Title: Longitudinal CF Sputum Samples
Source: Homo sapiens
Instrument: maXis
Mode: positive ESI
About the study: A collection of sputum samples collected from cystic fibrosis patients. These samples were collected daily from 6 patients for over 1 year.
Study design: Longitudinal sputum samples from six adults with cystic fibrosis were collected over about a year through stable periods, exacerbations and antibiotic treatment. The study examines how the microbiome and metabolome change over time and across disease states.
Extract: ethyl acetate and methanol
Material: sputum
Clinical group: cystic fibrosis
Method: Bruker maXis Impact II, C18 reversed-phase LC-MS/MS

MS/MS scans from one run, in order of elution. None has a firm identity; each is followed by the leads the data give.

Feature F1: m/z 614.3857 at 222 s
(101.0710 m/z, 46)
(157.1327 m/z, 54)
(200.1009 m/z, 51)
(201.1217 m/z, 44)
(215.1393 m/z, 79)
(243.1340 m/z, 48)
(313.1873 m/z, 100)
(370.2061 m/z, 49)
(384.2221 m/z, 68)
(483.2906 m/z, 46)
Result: [M+H]+ of C28H51N7O8; a weak lead is CCC(C)C(NC(=O)C(NC(=O)C(C)NC(=O)C(C)N)C(C)C)C(=O)NC(CCC(N)=O)C(=O)NC(CC(C)C)C(=O)O or something close to it. Likely class: Carboxylic acids and derivatives.
Peak formulas, by exact mass: 101.0710 C4H9N2O+; 157.1327 C8H17N2O+; 200.1009 C6H12N6O2+•; 215.1393 C10H19N2O3+; 313.1873 C14H25N4O4+; 384.2221 C17H30N5O5+; 483.2906 C22H39N6O6+

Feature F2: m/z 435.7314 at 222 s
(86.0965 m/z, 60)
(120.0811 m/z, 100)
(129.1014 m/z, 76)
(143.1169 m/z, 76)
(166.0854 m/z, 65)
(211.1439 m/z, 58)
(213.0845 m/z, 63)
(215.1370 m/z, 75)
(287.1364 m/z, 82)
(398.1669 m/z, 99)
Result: Fragments with one fitting formula: 120.0811 C8H10N+, 86.0965 C5H12N+. Commonly read as 120.0811 (phenylalanine immonium), 86.0965 (leucine or isoleucine immonium), though other structures fit. Formula: undetermined. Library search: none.

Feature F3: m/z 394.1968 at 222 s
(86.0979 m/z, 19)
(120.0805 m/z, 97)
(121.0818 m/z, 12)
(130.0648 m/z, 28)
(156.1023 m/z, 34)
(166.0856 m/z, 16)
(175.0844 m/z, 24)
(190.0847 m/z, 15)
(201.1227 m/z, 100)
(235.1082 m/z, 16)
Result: [M+H]+ of C19H27N3O6; a weak lead is Leu-Phe-Asp, CC(C)CC(N)C(=O)NC(Cc1ccccc1)C(=O)NC(CC(=O)O)C(=O)O or something close to it.
Peak formulas, by exact mass: 120.0805 C8H10N+; 130.0648 C9H8N+; 156.1023 C8H14NO2+; 166.0856 C9H12NO2+; 201.1227 C9H17N2O3+

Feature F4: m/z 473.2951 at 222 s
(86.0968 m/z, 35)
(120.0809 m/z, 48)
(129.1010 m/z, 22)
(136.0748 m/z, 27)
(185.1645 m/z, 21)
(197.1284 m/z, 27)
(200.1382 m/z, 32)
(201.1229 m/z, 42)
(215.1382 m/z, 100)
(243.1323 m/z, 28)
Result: C22H41N4O7+; most likely C22H40N4O7 as [M+H]+. No structure assigned. This scan alone may not settle the call.
Peak formulas, by exact mass: 86.0968 C5H12N+; 120.0809 C8H10N+; 129.1010 C6H13N2O+; 136.0748 C8H10NO+; 185.1645 C10H21N2O+; 197.1284 C10H17N2O2+; 200.1382 C9H18N3O2+; 201.1229 C9H17N2O3+; 215.1382 C10H19N2O3+

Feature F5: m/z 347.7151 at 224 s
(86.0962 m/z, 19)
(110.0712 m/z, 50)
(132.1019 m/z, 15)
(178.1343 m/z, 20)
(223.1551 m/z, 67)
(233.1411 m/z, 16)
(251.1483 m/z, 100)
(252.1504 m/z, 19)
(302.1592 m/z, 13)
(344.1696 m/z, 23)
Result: Fragments with one fitting formula: 132.1019 C6H14NO2+, 110.0712 C5H8N3+, 86.0962 C5H12N+. Commonly read as 110.0712 (histidine immonium), 86.0962 (leucine or isoleucine immonium), though other structures fit. Formula: undetermined. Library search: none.

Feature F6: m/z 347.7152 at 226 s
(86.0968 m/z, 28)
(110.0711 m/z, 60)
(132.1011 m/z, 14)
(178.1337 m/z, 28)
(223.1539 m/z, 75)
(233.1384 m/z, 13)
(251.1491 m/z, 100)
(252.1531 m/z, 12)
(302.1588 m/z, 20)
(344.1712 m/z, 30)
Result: Fragments with one fitting formula: 110.0711 C5H8N3+, 86.0968 C5H12N+. Commonly read as 110.0711 (histidine immonium), 86.0968 (leucine or isoleucine immonium), though other structures fit. Formula: undetermined. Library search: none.

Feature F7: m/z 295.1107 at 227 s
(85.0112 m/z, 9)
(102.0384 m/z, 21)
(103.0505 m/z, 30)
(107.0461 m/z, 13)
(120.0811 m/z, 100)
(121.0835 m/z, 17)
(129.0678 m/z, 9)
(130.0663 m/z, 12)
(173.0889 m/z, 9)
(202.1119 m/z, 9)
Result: Fragments with one fitting formula: 120.0811 C8H10N+, 103.0505 C3H7N2O2+. Commonly read as 120.0811 (phenylalanine immonium), though other structures fit. Formula: undetermined. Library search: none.

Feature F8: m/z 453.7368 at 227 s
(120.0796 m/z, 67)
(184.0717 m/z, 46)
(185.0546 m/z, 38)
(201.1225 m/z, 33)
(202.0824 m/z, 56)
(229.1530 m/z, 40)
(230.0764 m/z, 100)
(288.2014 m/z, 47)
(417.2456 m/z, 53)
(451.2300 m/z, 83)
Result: Formula: undetermined. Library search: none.

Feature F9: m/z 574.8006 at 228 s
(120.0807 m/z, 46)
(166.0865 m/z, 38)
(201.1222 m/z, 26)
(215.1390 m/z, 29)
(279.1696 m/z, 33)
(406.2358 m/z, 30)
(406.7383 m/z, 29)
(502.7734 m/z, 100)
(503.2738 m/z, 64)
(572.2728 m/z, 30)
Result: Fragments with one fitting formula: 166.0865 C9H12NO2+, 120.0807 C8H10N+. Commonly read as 120.0807 (phenylalanine immonium), though other structures fit. Formula: undetermined. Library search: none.

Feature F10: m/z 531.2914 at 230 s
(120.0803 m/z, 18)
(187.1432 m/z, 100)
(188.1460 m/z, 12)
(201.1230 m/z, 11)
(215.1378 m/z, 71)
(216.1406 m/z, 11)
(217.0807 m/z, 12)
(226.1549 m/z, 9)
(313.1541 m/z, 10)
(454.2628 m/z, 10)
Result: Fragments with one fitting formula: 120.0803 C8H10N+. Commonly read as 120.0803 (phenylalanine immonium), though other structures fit. Formula: undetermined. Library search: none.

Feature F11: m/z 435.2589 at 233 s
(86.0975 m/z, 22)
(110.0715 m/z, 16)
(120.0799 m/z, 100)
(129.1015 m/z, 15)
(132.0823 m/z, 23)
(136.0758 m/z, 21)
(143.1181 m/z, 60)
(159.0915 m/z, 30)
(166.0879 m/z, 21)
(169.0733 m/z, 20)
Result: Best ion formula, uncertain: C22H35N4O5+.
Peak formulas, by exact mass: 110.0715 C5H8N3+; 120.0799 C8H10N+; 129.1015 C6H13N2O+; 136.0758 C8H10NO+; 143.1181 C7H15N2O+; 159.0915 C10H11N2+; 169.0733 C8H11NO3+•

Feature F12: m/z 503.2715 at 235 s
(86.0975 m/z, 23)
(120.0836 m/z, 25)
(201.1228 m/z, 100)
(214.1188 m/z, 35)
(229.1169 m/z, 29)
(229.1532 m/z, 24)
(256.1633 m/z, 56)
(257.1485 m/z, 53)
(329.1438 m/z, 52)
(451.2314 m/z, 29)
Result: Formula: undetermined. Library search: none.

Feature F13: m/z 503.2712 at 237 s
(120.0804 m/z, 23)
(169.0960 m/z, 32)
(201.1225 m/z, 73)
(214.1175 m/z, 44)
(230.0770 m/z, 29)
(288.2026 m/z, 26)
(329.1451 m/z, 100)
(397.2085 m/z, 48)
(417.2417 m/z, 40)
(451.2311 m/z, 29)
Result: Fragments with one fitting formula: 120.0804 C8H10N+. Commonly read as 120.0804 (phenylalanine immonium), though other structures fit. Formula: undetermined. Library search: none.

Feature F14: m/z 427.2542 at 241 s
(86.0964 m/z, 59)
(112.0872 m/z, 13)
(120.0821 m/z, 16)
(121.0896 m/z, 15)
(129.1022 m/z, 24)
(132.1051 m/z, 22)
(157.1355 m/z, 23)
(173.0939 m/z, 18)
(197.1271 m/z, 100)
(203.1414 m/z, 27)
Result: Best ion formula, uncertain: C20H35N4O6+.
Peak formulas, by exact mass: 86.0964 C5H12N+; 112.0872 C5H10N3+; 129.1022 C6H13N2O+; 173.0939 C10H11N3+•; 197.1271 C10H17N2O2+; 203.1414 C12H17N3+•

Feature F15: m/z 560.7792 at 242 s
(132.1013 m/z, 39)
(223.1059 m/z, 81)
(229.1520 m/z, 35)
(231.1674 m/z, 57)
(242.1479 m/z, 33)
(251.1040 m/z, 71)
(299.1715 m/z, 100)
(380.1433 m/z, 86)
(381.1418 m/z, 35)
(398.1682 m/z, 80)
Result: Fragments with one fitting formula: 132.1013 C6H14NO2+. Formula: undetermined. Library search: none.

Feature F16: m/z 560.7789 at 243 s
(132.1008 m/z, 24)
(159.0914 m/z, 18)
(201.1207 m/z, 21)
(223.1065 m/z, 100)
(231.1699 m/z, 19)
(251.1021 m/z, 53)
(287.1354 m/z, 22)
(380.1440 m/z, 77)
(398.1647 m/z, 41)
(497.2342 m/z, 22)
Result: Fragments with one fitting formula: 159.0914 C10H11N2+. Commonly read as 159.0914 (tryptophan immonium), though other structures fit. Formula: undetermined. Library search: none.

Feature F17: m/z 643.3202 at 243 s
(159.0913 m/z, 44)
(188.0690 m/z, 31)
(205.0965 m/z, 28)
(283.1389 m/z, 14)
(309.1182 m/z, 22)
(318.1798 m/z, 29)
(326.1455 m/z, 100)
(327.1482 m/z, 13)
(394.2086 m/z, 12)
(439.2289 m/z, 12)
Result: Best ion formula, uncertain: C30H43N8O8+.
Peak formulas, by exact mass: 159.0913 C10H11N2+; 188.0690 C9H8N4O+•; 205.0965 C11H13N2O2+; 309.1182 C13H17N4O5+; 318.1798 C17H24N3O3+; 326.1455 C13H20N5O5+; 394.2086 C18H28N5O5+; 439.2289 C19H31N6O6+

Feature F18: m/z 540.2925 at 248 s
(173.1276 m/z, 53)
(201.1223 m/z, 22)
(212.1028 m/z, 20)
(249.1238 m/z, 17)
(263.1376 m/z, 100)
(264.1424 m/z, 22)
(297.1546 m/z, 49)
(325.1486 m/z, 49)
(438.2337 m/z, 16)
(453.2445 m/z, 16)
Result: Formula: undetermined. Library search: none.

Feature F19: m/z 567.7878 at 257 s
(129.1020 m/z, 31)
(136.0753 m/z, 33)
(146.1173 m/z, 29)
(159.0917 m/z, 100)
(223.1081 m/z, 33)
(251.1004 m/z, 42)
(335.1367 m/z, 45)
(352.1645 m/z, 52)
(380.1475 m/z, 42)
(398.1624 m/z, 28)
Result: Fragments with one fitting formula: 159.0917 C10H11N2+, 146.1173 C7H16NO2+, 136.0753 C8H10NO+, 129.1020 C6H13N2O+. Commonly read as 159.0917 (tryptophan immonium), 136.0753 (tyrosine immonium), though other structures fit. Formula: undetermined. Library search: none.

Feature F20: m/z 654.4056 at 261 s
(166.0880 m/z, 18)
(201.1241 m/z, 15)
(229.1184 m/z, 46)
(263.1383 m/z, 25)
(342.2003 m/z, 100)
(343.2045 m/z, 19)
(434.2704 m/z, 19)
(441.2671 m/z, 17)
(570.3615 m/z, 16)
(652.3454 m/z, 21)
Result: Best ion formula, uncertain: C32H56N5O9+.
Peak formulas, by exact mass: 229.1184 C10H17N2O4+; 263.1383 C14H19N2O3+; 342.2003 C16H28N3O5+

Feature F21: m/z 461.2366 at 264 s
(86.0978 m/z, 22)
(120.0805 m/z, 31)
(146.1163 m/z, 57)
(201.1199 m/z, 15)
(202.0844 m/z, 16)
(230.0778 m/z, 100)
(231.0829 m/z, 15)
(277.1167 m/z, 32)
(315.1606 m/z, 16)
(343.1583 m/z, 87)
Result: Fragments with one fitting formula: 120.0805 C8H10N+. Commonly read as 120.0805 (phenylalanine immonium), though other structures fit. Formula: undetermined. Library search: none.

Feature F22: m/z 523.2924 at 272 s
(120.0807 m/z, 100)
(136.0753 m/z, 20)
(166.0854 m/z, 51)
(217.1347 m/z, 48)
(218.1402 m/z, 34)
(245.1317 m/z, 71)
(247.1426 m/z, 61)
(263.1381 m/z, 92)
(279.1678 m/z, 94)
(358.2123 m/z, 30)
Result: C26H43N4O5S+; most likely C26H42N4O5S as [M+H]+. No structure assigned. This scan alone may not settle the call.
Peak formulas, by exact mass: 120.0807 C8H10N+; 136.0753 C8H10NO+; 166.0854 C9H12NO2+; 218.1402 C13H18N2O+•; 247.1426 C14H19N2O2+; 263.1381 C14H19N2O3+; 358.2123 C20H28N3O3+

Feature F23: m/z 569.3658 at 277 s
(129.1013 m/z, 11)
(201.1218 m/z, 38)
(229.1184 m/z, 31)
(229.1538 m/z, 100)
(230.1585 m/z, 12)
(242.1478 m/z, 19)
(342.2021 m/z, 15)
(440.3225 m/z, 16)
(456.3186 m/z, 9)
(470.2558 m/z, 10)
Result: Best ion formula, uncertain: C27H49N6O7+. This scan alone may not settle the call.
Peak formulas, by exact mass: 129.1013 C6H13N2O+; 229.1538 C11H21N2O3+; 242.1478 C9H18N6O2+•; 342.2021 C16H28N3O5+; 440.3225 C22H42N5O4+

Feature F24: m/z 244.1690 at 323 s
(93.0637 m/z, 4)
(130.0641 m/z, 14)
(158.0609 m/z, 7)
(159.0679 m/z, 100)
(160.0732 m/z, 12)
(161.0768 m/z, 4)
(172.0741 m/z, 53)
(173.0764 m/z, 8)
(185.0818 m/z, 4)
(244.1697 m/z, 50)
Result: C16H22NO+; most likely C16H21NO as [M+H]+. No structure assigned. This scan alone may not settle the call.
Structure candidates for C16H21NO [M+H]+, most likely first: HHQ, CCCCCCCc1cc(=O)c2ccccc2[nH]1 (0.32); 2-(5-methylhexyl)-1H-quinolin-4-one, CC(C)CCCCc1cc(=O)c2ccccc2[nH]1 (0.09); other (0.59)
Peak formulas, by exact mass: 130.0641 C9H8N+; 159.0679 C10H9NO+•; 244.1697 C16H22NO+ (precursor)

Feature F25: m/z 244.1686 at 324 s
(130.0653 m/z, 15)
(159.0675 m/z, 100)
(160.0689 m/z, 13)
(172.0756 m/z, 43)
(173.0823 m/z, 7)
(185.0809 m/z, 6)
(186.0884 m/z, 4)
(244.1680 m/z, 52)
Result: C16H22NO+; most likely C16H21NO as [M+H]+. No structure assigned. This scan alone may not settle the call.
Structure candidates for C16H21NO [M+H]+, most likely first: HHQ, CCCCCCCc1cc(=O)c2ccccc2[nH]1 (0.26); 2-(5-methylhexyl)-1H-quinolin-4-one, CC(C)CCCCc1cc(=O)c2ccccc2[nH]1 (0.07); other (0.67)
Peak formulas, by exact mass: 130.0653 C9H8N+; 159.0675 C10H9NO+•; 172.0756 C11H10NO+ (loss of C5H12); 244.1680 C16H22NO+ (precursor)

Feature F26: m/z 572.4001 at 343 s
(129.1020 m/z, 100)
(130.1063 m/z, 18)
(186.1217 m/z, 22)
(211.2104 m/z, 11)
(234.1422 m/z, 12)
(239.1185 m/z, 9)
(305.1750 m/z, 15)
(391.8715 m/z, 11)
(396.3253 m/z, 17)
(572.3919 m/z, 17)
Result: C28H54N5O7+; most likely C28H53N5O7 as [M+H]+. No structure assigned. Likely class: Polypeptides. This scan alone may not settle the call.
Structure candidates for C28H53N5O7 [M+H]+, most likely first: CCCCCCCCCCCCCC(=O)NCC(=O)NC(CCCCN)C(=O)NC(CO)C(=O)NC(C)C(=O)O (in silico) (0.11); other (0.89)
Peak formulas, by exact mass: 129.1020 C6H13N2O+

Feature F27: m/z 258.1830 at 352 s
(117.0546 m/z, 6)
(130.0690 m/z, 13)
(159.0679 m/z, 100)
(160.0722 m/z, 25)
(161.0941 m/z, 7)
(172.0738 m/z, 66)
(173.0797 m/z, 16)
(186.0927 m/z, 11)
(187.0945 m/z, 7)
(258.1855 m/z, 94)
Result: Fragments with one fitting formula: 117.0546 C5H9O3+. Formula: undetermined. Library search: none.

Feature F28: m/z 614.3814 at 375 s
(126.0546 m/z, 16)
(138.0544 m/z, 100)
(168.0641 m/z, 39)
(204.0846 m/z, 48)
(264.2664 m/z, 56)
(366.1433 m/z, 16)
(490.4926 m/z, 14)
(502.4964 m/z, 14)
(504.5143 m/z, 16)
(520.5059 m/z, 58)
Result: Fragments with one fitting formula: 138.0544 C7H8NO2+, 126.0546 C6H8NO2+. Formula: undetermined. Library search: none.

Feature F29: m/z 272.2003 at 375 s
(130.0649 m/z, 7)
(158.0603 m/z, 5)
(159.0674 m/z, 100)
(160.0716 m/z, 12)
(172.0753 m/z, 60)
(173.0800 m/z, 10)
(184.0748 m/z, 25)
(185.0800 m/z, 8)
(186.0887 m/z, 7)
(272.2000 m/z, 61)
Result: Tentatively 2-Nonylquinolin-4(1h)-One, CCCCCCCCCc1cc(=O)c2ccccc2[nH]1 (C18H25NO, [M+H]+). Likely class: Quinolines and derivatives.
Structure candidates for C18H25NO [M+H]+, most likely first: 2-Nonylquinolin-4(1h)-One, CCCCCCCCCc1cc(=O)c2ccccc2[nH]1 (0.64); 3-methyl-2-octyl-1H-quinolin-4-one, CCCCCCCCc1[nH]c2ccccc2c(=O)c1C (0.04); other (0.32)
Peak formulas, by exact mass: 130.0649 C9H8N+; 158.0603 C10H8NO+; 159.0674 C10H9NO+•; 172.0753 C11H10NO+; 272.2000 C18H26NO+ (precursor)

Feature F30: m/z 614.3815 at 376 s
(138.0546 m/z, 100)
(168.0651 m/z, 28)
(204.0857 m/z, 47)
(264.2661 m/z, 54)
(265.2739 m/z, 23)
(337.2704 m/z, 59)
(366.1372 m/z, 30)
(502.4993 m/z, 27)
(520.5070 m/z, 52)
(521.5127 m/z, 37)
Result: Fragments with one fitting formula: 168.0651 C8H10NO3+, 138.0546 C7H8NO2+. Formula: undetermined. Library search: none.

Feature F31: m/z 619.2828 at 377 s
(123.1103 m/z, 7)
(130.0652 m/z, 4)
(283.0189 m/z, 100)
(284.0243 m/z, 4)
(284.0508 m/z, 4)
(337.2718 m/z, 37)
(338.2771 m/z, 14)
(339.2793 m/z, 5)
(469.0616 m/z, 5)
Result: Probably LPI 18:2, C27H49O12P, as [M+Na]+.
Peak formulas, by exact mass: 283.0189 C6H13NaO9P+

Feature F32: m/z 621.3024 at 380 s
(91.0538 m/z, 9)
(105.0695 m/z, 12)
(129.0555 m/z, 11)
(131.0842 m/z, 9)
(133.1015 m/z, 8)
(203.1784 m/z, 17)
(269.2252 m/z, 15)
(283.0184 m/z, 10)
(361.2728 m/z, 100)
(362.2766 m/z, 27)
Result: Probably LPI 20:4, C29H49O12P, as [M+H]+.
Peak formulas, by exact mass: 91.0538 C7H7+; 105.0695 C8H9+; 131.0842 C10H11+; 133.1015 C10H13+; 203.1784 C15H23+; 269.2252 C20H29+; 361.2728 C23H37O3+

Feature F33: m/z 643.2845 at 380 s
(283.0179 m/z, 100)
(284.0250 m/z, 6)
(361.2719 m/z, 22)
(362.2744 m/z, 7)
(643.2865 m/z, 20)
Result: Probably LPI 20:4, C29H49O12P, as [M+Na]+.
Peak formulas, by exact mass: 283.0179 C6H13NaO9P+; 643.2865 C29H49NaO12P+ (precursor)

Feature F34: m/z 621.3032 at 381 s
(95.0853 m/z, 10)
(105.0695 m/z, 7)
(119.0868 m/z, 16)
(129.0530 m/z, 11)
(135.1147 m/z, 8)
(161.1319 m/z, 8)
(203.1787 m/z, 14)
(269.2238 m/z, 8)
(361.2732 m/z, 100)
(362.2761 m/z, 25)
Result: A weak lead: LPI 20:4, C29H49O12P, [M+H]+. This scan alone may not settle the call.
Peak formulas, by exact mass: 95.0853 C7H11+; 105.0695 C8H9+; 161.1319 C12H17+; 203.1787 C15H23+; 361.2732 C23H37O3+
